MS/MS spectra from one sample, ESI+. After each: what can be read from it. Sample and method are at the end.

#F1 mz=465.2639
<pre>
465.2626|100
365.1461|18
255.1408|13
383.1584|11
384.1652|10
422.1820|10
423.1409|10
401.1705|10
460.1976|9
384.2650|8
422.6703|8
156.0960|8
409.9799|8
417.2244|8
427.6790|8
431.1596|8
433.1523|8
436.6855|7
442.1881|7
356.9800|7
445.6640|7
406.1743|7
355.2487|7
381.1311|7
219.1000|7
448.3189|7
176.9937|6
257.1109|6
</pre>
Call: The ion is C24H42KO6+. This ion alone may not settle the call. Observed at 339 s.

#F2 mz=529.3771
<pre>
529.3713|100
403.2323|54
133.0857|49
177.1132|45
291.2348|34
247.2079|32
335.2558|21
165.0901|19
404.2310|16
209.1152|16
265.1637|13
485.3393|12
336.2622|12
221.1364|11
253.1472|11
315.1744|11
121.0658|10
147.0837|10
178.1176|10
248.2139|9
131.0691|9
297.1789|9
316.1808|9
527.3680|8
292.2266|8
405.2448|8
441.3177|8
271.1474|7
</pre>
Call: C29H53O8+; most likely C29H52O8 as [M+H]+. No structure assigned. Observed at 383 s.
Structure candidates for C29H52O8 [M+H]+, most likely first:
0.09 CCCCCCC(C)(C)c1ccc(OCCOCCOCCOCCOCCOCCOCCO)cc1
0.08 CCCCCCCCCc1ccc(OCCOCCOCCOCCOCCOCCOCCO)cc1
0.83 something else

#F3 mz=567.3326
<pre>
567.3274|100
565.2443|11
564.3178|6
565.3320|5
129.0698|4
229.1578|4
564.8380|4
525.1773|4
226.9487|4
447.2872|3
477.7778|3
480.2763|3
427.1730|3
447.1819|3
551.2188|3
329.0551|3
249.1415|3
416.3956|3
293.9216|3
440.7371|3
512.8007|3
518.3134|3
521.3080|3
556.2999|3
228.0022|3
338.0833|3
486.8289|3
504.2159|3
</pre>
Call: Best ion formula, uncertain: C29H52KO8+. This ion alone may not settle the call. Observed at 385 s.

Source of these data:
Organism: Cyanobacteria
MS platform: maXis
Preparation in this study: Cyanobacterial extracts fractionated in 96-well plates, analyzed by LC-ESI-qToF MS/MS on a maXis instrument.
Method: LC-ESI-qToF MS/MS, maXis
Study: Cyanobacteria
Repository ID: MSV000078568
